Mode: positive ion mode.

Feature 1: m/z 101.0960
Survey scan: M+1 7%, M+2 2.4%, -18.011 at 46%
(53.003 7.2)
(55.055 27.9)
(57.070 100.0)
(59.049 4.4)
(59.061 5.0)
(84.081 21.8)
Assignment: Losses from the precursor: C2H6O to 55.055. By mass alone: 59.061 C2H7N2+, 57.070 C4H9+, 55.055 C4H7+. RT 22.5 min.

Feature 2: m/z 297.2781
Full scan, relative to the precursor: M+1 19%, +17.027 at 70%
(57.070 51.8) (C4H9+)
(59.061 59.4)
(69.070 100.0) (C5H9+)
(81.070 58.0) (C6H9+)
(83.085 77.9) (C6H11+)
(95.086 54.2) (C7H11+)
(97.101 85.2) (C7H13+)
(109.101 46.9) (C8H13+)
(121.101 58.0) (C9H13+)
(135.117 59.1) (C10H15+)
Assignment: Tentatively the lipid FA 18:1 methyl ester (C19H36O2, [M+H]+). RT 23.3 min.

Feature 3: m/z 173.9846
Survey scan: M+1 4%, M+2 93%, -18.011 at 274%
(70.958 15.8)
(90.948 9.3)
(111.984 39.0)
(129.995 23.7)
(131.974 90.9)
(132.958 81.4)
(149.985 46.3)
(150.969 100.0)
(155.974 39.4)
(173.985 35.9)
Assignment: Reads as inorganic or metal-containing ion. RT 25.9 min.

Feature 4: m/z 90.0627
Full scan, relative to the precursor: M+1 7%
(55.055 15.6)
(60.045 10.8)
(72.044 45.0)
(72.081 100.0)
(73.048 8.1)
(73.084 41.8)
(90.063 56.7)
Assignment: No annotation. RT 28.2 min.

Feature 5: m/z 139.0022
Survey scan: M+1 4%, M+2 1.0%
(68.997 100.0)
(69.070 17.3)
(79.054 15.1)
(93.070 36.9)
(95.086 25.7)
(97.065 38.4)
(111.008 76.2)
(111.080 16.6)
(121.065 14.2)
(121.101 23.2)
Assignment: The ion is C6H3O4+. Another ion of the same compound would help confirm this. RT 28.2 min.

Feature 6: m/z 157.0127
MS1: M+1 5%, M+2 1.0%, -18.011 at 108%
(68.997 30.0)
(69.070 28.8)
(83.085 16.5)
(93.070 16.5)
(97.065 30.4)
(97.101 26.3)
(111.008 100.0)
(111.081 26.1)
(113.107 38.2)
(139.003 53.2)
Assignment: C6H5O5+; most likely C6H4O5 as [M+H]+. No structure assigned. Much of the strong signal is not assigned to this ion. RT 28.2 min.

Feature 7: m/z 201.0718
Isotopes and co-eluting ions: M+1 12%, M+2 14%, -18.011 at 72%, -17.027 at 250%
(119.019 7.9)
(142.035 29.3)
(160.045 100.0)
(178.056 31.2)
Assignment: Probably not a sample metabolite as such: magnesium adduct ion, MgC6H13N2O4+. RT 28.8 min.

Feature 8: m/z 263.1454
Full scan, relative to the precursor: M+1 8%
(60.056 7.7)
(109.101 4.9)
(144.065 8.8)
(179.103 5.3) (C6H15N2O4+ loss of C2H4N4)
(186.087 19.2) (C7H12N3O3+ loss of CH7N3O)
(203.114 7.2) (C7H15N4O3+ loss of CH4N2O)
(204.098 43.6) (C7H14N3O4+ loss of CH5N3)
(221.124 74.2) (C7H17N4O4+ loss of CH2N2)
(246.119 100.0) (C8H16N5O4+ loss of NH3)
(263.146 74.0) (precursor)
Assignment: [M+H]+ of C8H18N6O4; best candidate, uncertain: Streptidine, NC(N)=NC1C(O)C(O)C(O)C(N=C(N)N)C1O. RT 29.3 min.
Candidates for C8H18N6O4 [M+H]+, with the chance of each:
Streptidine, NC(N)=NC1C(O)C(O)C(O)C(N=C(N)N)C1O 54%
NN=CNC1C(O)C(O)C(O)C(N=C(N)N)C1O 5%
not listed 41%

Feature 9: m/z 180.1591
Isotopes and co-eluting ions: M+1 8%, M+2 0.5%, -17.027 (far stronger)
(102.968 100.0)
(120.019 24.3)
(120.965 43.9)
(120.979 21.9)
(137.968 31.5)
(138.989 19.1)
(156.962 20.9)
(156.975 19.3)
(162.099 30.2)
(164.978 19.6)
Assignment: Reads as inorganic or metal-containing ion. RT 30.2 min.

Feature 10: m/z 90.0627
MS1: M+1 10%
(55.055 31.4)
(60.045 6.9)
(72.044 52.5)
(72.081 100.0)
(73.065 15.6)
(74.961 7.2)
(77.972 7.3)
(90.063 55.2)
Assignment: No confident match or formula. RT 31.6 min.

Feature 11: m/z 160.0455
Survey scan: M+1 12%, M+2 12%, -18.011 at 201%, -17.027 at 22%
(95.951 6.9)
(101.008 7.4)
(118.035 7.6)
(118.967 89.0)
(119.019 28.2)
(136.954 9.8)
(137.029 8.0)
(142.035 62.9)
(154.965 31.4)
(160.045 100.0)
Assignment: Probably not a sample metabolite as such: magnesium adduct ion, MgC4H10NO4+. RT 33.1 min.

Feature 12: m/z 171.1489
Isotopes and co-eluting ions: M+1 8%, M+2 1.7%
(55.055 6.4) (C4H7+)
(72.044 61.5) (C3H6NO+ loss of C6H13N)
(83.085 19.6) (C6H11+ loss of C3H8N2O)
(89.071 87.5) (C3H9N2O+ loss of C6H10)
(171.149 100.0) (precursor)
Assignment: Tentatively 3-Cyclohexyl-1,1-dimethylurea, CN(C)C(=O)NC1CCCCC1 or a related isomer (C9H18N2O, [M+H]+). RT 34.6 min.
Candidates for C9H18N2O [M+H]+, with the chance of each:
3-Cyclohexyl-1,1-dimethylurea, CN(C)C(=O)NC1CCCCC1 33%
not listed 67%

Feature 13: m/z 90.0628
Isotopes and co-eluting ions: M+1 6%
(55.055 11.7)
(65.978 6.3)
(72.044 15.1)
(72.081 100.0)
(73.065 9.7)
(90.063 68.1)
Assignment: Unknown. RT 36.7 min.

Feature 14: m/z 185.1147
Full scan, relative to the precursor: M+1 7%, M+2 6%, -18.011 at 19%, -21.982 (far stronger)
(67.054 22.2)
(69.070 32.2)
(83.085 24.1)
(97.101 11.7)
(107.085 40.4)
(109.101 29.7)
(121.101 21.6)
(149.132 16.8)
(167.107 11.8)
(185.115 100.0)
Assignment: Tentative formulas, best first: C8H18NaO3+ (score 0.24, explains 72%). RT 39.5 min.

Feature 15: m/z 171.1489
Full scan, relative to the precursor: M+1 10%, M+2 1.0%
(55.055 7.1) (C4H7+)
(72.044 64.1) (C3H6NO+ loss of C6H13N)
(83.085 19.8) (C6H11+ loss of C3H8N2O)
(89.071 96.5) (C3H9N2O+ loss of C6H10)
(171.149 100.0) (precursor)
Assignment: C9H19N2O+; most likely C9H18N2O as [M+H]+. No structure assigned. RT 41.4 min.
Candidates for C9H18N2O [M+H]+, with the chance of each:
3-Cyclohexyl-1,1-dimethylurea, CN(C)C(=O)NC1CCCCC1 28%
not listed 72%

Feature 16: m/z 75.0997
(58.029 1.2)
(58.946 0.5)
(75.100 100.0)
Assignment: Ion formula probably C4H12N+. What was isolated is the M+1 isotope of that ion. RT 43.7 min.

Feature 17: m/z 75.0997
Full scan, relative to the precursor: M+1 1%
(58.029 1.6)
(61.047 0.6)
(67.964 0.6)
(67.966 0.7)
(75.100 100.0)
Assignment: Ion formula probably C4H12N+. What was isolated is the M+1 isotope of that ion. RT 44.3 min.

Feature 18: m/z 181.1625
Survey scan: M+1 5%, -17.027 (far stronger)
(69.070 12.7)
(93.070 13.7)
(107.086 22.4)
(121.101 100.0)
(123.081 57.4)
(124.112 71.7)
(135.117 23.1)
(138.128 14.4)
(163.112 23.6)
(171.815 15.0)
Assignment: No confident match or formula. RT 44.7 min.

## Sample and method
Source: Mus musculus
Mass spectrometer: Thermo Exactive Plus Orbitrap
Genotype: wild type
Material: bone marrow-derived macrophages
Treatment: cystine starvation
Method: HILIC, positive mode
Time: 9 h
Run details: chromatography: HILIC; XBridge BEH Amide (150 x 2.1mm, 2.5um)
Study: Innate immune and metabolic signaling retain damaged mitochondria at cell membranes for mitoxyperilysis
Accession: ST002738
